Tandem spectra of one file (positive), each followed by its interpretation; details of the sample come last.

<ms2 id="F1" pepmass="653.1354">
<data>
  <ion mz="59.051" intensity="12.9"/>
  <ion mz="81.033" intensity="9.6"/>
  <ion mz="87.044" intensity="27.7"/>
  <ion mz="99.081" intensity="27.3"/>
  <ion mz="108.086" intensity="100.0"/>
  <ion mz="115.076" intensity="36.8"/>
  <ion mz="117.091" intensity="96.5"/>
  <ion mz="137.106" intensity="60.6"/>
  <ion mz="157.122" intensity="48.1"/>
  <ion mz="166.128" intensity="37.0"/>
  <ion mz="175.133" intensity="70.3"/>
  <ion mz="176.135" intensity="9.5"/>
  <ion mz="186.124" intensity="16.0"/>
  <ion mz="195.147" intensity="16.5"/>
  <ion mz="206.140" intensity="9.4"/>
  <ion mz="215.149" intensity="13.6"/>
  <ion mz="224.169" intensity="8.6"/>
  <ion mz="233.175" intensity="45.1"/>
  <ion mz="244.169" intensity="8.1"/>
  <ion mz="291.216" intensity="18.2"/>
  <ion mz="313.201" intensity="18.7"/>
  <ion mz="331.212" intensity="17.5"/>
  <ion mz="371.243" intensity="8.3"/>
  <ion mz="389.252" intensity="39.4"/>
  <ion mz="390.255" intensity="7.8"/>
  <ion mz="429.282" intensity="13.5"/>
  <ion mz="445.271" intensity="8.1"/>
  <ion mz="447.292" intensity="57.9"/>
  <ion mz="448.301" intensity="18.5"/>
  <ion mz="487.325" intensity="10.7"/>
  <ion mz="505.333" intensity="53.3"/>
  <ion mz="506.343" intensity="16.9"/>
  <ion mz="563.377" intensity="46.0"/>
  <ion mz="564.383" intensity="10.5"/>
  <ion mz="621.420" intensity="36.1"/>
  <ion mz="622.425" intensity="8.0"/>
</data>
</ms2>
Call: Fragments with one fitting formula: 115.076 C6H11O2+, 99.081 C6H11O+, 87.044 C4H7O2+. tR 11.6 min.

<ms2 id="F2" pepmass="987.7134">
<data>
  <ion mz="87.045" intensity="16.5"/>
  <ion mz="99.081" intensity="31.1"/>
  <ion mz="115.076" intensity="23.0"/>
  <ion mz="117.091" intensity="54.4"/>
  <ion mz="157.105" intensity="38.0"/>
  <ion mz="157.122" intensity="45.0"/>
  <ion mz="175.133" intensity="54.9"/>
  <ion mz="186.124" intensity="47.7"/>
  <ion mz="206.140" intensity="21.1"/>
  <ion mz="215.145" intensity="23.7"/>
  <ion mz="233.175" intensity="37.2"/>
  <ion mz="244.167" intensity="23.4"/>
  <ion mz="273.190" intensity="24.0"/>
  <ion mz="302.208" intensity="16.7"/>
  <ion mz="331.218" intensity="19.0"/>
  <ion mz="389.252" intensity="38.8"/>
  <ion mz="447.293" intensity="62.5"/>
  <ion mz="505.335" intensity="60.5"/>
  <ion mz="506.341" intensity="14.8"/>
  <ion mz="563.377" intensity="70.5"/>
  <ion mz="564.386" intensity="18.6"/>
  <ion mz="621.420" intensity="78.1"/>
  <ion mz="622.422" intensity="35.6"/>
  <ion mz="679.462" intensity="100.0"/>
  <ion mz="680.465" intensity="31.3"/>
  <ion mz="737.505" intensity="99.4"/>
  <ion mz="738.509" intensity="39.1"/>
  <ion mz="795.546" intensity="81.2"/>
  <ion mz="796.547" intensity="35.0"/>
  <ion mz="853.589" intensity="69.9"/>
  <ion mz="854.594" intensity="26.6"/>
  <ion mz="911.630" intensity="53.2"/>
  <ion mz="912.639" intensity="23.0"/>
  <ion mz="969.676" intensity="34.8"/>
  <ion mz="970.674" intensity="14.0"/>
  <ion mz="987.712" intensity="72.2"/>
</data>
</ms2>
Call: Fragments with one fitting formula: 115.076 C6H11O2+, 99.081 C6H11O+, 87.045 C4H7O2+. tR 11.6 min.

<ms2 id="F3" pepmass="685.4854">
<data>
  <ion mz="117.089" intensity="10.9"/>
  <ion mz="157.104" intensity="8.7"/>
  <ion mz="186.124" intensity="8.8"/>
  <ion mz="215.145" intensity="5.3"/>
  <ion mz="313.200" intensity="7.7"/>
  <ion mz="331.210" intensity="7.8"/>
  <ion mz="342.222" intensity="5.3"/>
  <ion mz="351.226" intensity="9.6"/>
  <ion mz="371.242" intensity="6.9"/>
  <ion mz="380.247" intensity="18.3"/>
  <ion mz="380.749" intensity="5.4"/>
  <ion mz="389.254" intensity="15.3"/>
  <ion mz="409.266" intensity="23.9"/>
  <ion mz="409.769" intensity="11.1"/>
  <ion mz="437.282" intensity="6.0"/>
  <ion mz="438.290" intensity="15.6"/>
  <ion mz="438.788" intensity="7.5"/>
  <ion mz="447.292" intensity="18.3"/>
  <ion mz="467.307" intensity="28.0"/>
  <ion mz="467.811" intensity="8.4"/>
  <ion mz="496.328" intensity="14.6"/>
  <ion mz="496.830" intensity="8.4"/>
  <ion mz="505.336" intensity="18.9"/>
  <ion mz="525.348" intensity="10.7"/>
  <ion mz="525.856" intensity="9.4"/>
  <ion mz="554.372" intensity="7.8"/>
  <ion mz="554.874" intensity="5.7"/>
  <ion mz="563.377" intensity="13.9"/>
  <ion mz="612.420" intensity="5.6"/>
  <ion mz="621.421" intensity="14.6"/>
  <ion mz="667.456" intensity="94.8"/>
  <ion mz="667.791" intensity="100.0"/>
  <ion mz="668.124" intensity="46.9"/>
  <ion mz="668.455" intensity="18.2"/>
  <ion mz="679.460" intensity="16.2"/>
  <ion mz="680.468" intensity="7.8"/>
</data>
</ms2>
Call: Losses from the precursor: NH3 to 668.455. tR 11.7 min.

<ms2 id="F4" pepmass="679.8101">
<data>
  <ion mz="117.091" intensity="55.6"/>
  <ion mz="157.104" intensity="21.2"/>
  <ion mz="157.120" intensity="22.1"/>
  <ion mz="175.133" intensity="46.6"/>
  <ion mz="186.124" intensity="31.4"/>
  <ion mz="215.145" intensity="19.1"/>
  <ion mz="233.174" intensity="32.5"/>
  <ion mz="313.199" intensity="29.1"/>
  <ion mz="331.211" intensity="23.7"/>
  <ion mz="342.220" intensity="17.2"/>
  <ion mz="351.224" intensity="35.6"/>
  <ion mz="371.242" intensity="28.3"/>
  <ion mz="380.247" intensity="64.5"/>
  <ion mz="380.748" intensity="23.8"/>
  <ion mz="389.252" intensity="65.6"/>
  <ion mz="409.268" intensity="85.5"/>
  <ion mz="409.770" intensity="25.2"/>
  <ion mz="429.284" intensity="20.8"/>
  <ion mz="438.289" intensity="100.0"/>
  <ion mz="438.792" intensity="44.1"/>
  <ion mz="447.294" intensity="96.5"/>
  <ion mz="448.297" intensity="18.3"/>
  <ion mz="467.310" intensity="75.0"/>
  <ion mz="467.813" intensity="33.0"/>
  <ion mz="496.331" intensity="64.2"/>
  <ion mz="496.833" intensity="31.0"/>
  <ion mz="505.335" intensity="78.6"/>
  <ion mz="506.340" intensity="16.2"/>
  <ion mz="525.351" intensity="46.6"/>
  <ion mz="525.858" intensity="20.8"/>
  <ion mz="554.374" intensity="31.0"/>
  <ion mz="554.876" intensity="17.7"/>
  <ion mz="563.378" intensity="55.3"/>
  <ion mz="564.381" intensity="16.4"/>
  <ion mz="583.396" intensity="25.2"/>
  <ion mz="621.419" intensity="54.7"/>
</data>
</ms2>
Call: Not annotated. tR 11.8 min.

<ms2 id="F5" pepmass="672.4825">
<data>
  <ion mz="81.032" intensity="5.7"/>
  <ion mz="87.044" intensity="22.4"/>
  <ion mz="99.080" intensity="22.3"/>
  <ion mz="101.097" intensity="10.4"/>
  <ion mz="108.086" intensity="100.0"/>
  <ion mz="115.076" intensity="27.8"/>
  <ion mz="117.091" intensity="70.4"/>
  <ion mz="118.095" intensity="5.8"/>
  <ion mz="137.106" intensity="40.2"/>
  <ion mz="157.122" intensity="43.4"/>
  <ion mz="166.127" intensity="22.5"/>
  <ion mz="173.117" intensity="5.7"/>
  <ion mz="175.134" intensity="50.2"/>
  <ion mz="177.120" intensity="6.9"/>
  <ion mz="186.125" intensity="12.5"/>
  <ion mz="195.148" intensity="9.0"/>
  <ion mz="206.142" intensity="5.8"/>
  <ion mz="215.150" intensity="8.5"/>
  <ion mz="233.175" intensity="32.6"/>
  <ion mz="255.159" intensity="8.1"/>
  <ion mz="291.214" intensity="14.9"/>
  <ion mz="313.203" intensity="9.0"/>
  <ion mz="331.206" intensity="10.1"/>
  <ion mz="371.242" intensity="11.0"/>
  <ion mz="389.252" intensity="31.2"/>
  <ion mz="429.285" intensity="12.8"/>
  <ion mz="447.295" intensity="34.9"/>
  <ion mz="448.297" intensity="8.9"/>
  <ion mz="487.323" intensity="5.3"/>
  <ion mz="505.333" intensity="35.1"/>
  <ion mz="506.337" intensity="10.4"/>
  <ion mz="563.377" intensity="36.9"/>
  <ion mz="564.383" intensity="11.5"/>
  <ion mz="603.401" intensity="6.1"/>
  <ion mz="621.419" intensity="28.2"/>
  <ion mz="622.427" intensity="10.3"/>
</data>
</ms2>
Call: Fragments with one fitting formula: 117.091 C6H13O2+, 101.097 C6H13O+, 87.044 C4H7O2+. tR 11.9 min.

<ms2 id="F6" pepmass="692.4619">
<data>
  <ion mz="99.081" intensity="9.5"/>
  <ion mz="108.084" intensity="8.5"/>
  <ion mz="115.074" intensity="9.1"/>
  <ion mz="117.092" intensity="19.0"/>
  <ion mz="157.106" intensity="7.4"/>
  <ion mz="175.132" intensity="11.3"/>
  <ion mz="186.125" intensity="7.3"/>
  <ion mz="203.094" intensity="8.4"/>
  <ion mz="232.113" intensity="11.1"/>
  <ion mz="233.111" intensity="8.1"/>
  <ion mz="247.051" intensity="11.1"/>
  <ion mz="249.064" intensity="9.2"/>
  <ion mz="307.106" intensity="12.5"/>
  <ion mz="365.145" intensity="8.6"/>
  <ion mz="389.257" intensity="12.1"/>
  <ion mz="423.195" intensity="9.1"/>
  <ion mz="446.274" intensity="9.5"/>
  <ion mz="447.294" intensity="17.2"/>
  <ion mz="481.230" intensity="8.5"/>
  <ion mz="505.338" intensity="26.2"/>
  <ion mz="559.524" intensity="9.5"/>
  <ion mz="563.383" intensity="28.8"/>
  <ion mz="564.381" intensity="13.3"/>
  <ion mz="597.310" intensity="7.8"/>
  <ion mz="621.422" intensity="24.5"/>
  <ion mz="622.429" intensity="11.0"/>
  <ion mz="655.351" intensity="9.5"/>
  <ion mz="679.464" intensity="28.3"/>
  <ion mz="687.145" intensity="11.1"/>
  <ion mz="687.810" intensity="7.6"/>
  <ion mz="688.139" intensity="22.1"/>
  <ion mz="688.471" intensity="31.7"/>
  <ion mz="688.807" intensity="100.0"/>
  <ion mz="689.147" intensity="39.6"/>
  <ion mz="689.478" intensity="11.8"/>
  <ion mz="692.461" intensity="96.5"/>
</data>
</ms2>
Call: Fragments with one fitting formula: 117.092 C6H13O2+, 99.081 C6H11O+. tR 11.9 min.

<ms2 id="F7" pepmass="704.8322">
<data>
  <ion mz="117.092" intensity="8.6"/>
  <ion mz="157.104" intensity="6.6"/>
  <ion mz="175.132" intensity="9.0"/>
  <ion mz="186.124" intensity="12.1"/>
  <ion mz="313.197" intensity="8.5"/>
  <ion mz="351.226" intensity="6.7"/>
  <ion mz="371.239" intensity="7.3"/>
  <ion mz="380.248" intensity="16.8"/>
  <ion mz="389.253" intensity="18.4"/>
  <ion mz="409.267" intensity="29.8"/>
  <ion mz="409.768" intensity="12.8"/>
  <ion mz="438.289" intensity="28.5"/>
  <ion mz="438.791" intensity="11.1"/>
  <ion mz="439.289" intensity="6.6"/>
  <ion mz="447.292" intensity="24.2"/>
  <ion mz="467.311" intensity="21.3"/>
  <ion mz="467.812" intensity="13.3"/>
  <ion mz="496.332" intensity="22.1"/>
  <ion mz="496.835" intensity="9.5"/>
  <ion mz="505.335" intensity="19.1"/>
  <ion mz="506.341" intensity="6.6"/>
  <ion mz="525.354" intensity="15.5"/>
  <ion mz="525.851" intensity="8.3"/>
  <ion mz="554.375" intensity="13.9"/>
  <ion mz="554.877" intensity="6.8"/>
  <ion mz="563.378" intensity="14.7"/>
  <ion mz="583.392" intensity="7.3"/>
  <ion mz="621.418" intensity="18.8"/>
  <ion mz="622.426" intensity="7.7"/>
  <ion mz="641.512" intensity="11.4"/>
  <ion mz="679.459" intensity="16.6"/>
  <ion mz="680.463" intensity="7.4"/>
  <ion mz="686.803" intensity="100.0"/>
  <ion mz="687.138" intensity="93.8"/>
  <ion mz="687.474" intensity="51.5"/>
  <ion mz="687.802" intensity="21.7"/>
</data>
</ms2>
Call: Losses from the precursor: NH3 to 687.802. Fragments with one fitting formula: 117.092 C6H13O2+. tR 12.0 min.

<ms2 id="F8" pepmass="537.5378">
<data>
  <ion mz="254.250" intensity="4.0"/>
  <ion mz="281.296" intensity="14.6" annotation="C18H37N2+"/>
  <ion mz="282.280" intensity="100.0" annotation="C18H36NO+"/>
  <ion mz="283.283" intensity="28.4"/>
  <ion mz="299.306" intensity="18.8" annotation="C18H39N2O+"/>
  <ion mz="300.317" intensity="5.2"/>
</data>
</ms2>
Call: Tentatively N-[2-(hexadecanoylamino)ethyl]hexadecanamide, CCCCCCCCCCCCCCCC(=O)NCCNC(=O)CCCCCCCCCCCCCCC or a related isomer (C34H68N2O2, [M+H]+). tR 12.0 min.
Structure candidates for C34H68N2O2 [M+H]+, most likely first: 0.53 N-[2-(hexadecanoylamino)ethyl]hexadecanamide, CCCCCCCCCCCCCCCC(=O)NCCNC(=O)CCCCCCCCCCCCCCC; 0.47 other

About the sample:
Source given for the study: food metagenome
Instrument: maXis
Preparation in this study: Ethanol extraction of food samples; C18 reversed-phase UHPLC on a Bruker maXis Impact, positive-mode LC-MS/MS.
Material: primate browse biscuit 57
Extract: ethanol
Method: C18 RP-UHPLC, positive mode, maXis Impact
Food group: Grain_mixtures_zoo_foods_corn_base
Data set: GFOP - Food - Plate15 grain
